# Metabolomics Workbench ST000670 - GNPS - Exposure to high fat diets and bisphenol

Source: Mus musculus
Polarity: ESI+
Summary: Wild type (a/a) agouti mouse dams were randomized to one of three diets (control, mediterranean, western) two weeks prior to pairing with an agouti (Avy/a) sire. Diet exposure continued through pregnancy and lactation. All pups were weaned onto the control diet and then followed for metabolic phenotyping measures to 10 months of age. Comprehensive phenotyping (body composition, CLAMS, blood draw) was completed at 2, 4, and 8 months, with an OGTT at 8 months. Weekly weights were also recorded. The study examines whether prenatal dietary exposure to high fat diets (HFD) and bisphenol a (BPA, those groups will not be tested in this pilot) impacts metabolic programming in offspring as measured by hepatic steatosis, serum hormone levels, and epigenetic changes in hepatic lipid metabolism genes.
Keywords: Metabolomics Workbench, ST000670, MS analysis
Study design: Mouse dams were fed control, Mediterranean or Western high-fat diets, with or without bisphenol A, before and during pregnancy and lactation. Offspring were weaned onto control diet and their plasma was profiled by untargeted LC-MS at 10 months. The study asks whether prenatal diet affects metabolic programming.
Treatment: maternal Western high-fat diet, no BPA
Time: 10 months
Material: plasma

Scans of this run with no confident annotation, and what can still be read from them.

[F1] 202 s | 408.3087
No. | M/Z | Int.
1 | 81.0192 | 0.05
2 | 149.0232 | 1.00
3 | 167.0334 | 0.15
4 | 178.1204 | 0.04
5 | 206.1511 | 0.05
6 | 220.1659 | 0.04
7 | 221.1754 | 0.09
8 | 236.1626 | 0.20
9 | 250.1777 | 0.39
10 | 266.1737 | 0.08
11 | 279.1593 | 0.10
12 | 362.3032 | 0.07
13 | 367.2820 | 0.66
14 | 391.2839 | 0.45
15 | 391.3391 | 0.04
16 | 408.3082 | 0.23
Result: Best ion formula, uncertain: C24H42NO4+. This scan alone may not settle the call.
Peak assignments: 81.0192 = CH5O4+; 149.0232 = C8H5O3+; 167.0334 = C8H7O4+; 221.1754 = C11H25O4+; 266.1737 = C15H24NO3+; 279.1593 = C16H23O4+; 391.2839 = C24H39O4+ loss of NH3; 408.3082 = C24H42NO4+ precursor
Structure candidates for C24H38O4 [M+NH4]+, most likely first: 0.29 Bis(2-ethylhexyl) terephthalate, CCCCC(CC)COC(=O)c1ccc(C(=O)OCC(CC)CCCC)cc1; 0.07 bis(2-ethylhexyl) benzene-1,3-dicarboxylate, CCCCC(CC)COC(=O)c1cccc(C(=O)OCC(CC)CCCC)c1; 0.04 dioctyl benzene-1,4-dicarboxylate, CCCCCCCCOC(=O)c1ccc(C(=O)OCCCCCCCC)cc1; 0.03 bis(6-methylheptyl) benzene-1,3-dicarboxylate, CC(C)CCCCCOC(=O)c1cccc(C(=O)OCCCCCC(C)C)c1; 0.03 dioctyl benzene-1,3-dicarboxylate, CCCCCCCCOC(=O)c1cccc(C(=O)OCCCCCCCC)c1; 0.54 none of these

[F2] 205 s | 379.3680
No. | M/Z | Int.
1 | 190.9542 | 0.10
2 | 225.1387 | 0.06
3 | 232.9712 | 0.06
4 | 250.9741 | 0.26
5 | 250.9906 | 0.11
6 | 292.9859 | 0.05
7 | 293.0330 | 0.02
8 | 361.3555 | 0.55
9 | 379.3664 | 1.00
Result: Best ion formula, uncertain: C24H47N2O+. This scan alone may not settle the call.

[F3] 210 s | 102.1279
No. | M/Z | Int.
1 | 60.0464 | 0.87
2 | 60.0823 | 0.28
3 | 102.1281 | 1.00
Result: Composition C6H16N+; not identified further.

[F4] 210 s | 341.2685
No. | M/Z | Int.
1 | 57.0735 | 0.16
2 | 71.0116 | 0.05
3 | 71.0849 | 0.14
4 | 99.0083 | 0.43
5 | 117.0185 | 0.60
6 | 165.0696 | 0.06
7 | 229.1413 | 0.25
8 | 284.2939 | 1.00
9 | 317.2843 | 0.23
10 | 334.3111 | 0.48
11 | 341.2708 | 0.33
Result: C20H37O4+; most likely C20H36O4 as [M+H]+. No structure assigned.

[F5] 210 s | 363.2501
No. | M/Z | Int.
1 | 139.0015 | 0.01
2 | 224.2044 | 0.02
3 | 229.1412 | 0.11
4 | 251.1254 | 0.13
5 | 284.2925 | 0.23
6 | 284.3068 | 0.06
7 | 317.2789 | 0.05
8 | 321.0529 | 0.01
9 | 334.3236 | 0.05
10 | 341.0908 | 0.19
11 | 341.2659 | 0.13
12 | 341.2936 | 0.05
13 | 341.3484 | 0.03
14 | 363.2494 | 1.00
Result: Composition C20H36NaO4+; not identified further. Another ion of the same compound would help confirm this.

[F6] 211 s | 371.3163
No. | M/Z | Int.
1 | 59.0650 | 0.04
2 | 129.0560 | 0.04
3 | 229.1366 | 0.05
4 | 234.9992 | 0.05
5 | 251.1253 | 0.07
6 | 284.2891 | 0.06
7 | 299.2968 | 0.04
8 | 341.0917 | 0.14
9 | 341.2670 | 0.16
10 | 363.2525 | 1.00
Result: Composition C22H43O4+; not identified further. This scan alone may not settle the call. Much of the strong signal is not assigned to this ion.

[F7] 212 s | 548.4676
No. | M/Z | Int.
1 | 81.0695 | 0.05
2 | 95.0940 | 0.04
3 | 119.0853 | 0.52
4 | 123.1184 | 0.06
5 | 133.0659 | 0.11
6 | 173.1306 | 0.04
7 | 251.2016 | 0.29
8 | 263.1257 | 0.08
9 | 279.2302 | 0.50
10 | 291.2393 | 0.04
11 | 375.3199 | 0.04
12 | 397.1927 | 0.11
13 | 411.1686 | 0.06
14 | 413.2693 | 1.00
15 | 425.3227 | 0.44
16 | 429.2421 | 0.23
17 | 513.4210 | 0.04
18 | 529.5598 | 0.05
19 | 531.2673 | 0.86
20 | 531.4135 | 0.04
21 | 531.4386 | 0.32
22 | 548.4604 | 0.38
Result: Neutral losses: NH3 to 531.4386. Low-mass fragments fit 119.0853 C9H11+. No confident formula. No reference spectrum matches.

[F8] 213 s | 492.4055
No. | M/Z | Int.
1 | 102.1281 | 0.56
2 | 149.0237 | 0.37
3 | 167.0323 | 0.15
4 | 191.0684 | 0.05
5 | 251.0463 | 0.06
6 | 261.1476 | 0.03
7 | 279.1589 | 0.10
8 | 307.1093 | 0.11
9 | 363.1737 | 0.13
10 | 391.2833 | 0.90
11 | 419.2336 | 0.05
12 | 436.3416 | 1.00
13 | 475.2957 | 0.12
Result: Best ion formula, uncertain: C30H54NO4+.
Peak assignments: 102.1281 = C6H16N+; 149.0237 = C8H5O3+; 279.1589 = C16H23O4+; 391.2833 = C24H39O4+; 436.3416 = C26H46NO4+ loss of C4H8
